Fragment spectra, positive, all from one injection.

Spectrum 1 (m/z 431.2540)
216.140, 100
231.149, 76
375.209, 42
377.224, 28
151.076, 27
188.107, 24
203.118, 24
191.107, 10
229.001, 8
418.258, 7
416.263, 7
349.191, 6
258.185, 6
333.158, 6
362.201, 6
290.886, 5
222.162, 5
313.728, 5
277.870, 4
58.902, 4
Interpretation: Neutral losses: 3 H2O to 377.224. Ion formula probably C20H41NaO6P+. A better scan would help confirm this. RT = 516 s

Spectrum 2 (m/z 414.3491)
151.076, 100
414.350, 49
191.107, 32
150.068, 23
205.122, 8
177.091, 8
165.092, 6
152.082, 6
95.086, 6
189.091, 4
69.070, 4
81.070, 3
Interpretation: By mass alone: 165.092 C10H13O2+, 152.082 C7H10N3O+, 95.086 C7H11+. RT = 509 s

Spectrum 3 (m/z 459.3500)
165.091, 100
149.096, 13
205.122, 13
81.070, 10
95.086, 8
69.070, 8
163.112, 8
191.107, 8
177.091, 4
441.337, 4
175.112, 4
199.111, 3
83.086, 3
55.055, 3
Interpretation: By mass alone: 163.112 C11H15O+, 149.096 C10H13O+, 95.086 C7H11+, 81.070 C6H9+, 69.070 C5H9+. Ranked ion formulas (unconfirmed): C26H51O4S+, score 0.62. The first would be C26H50O4S as [M+H]+. RT = 509 s

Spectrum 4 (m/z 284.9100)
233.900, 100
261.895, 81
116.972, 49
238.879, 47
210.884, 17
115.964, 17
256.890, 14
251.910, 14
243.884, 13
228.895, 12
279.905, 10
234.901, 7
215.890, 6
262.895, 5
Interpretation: Reads as inorganic or metal-containing ion. Estimated probability 0.80. RT = 512 s

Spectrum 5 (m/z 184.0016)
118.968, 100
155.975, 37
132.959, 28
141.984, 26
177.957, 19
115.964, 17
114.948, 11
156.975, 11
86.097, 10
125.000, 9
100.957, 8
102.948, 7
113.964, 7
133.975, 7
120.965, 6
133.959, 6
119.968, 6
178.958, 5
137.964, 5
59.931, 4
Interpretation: Reads as inorganic or metal-containing ion. Estimated probability 0.80. RT = 511 s

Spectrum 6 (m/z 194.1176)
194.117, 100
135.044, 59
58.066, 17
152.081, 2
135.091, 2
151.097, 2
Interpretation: Neutral losses: C3H9N to 135.044. [M]+ of C11H16NO2; best candidate, uncertain: (4-carboxyphenyl)methyl-trimethylazanium, C[N+](C)(C)Cc1ccc(C(=O)O)cc1. Estimated probability 0.57. RT = 514 s.
Structure candidates for C11H16NO2 [M]+, most likely first: 57% (4-carboxyphenyl)methyl-trimethylazanium, C[N+](C)(C)Cc1ccc(C(=O)O)cc1 | 6% (3-carboxyphenyl)methyl-trimethylazanium, C[N+](C)(C)Cc1cccc(C(=O)O)c1 | 37% none of these

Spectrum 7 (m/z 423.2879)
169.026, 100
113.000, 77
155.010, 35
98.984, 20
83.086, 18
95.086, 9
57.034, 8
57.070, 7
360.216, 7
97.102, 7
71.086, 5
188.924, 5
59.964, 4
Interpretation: By mass alone: 97.102 C7H13+, 95.086 C7H11+, 83.086 C6H11+, 57.070 C4H9+, 57.034 C3H5O+. Ranked ion formulas (unconfirmed): C21H44O6P+, score 0.46. RT = 516 s

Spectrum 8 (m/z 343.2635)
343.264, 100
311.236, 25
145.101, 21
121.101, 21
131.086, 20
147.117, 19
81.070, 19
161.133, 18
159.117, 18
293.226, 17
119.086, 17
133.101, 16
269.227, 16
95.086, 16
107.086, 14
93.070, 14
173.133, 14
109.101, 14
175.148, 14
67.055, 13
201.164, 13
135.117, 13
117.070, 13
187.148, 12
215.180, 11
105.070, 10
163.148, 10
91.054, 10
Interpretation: Tentatively the lipid FA 22:6 methyl ester (C23H34O2, [M+H]+). Estimated probability 0.55. RT = 516 s

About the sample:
Organism: Mus musculus
Mass spectrometer: Q Exactive
Study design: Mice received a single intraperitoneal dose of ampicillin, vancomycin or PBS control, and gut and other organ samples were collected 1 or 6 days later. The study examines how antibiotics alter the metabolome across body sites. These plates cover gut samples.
Material: colon
Method: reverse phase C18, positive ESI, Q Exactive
Extract: methanol-water (1:1)
Dataset: ABX 3D Mouse Plates 1-16
Repository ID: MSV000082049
